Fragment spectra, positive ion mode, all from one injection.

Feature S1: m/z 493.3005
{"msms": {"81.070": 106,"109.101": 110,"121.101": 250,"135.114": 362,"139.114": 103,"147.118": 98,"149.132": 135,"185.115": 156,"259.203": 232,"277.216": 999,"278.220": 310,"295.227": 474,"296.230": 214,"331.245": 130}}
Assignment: Ion formula C24H45O10+; adduct and structure open. This ion alone may not settle the call. Much of the strong signal is not assigned to this ion. Elutes at 269 s.

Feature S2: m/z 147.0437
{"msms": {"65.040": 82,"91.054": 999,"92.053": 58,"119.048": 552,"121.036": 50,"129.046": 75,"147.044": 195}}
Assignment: Ion formula C9H7O2+; adduct and structure open. This scan alone may not settle the call. Elutes at 213 s.
Fragment ions: 91.054 C7H7+ (loss of C2O2); 147.044 precursor

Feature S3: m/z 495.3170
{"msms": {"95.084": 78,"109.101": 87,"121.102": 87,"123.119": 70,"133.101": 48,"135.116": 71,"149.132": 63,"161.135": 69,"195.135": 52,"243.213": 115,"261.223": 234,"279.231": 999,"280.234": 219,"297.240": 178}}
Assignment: By mass alone: 149.132 C11H17+, 135.116 C10H15+, 109.101 C8H13+. No confident formula. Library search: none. Elutes at 279 s.

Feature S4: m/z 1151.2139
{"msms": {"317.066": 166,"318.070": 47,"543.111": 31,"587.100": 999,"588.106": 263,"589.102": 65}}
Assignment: Ion formula C50H48NaO30+; adduct and structure open. This ion alone may not settle the call. Much of the strong signal is not assigned to this ion. Elutes at 253 s.

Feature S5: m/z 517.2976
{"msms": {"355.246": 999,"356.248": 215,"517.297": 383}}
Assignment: Tentative composition C34H37N4O+. This scan alone may not settle the call. Elutes at 279 s.

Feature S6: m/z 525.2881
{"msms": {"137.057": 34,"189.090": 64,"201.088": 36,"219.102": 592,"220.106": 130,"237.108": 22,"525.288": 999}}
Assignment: Tentatively undecaethylene glycol, OCCOCCOCCOCCOCCOCCOCCOCCOCCOCCOCCO (C22H46O12, [M+Na]+). This ion alone may not settle the call. Elutes at 222 s.
Fragment ions: 189.090 C12H13O2+; 219.102 C13H15O3+; 525.288 precursor

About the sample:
Source given for the study: food metagenome
Instrument: maXis
Method: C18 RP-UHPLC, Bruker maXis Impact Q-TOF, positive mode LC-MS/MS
Extract: ethanol
Material: food and beverage
Dataset: Global Foodomics dataset 3500
MassIVE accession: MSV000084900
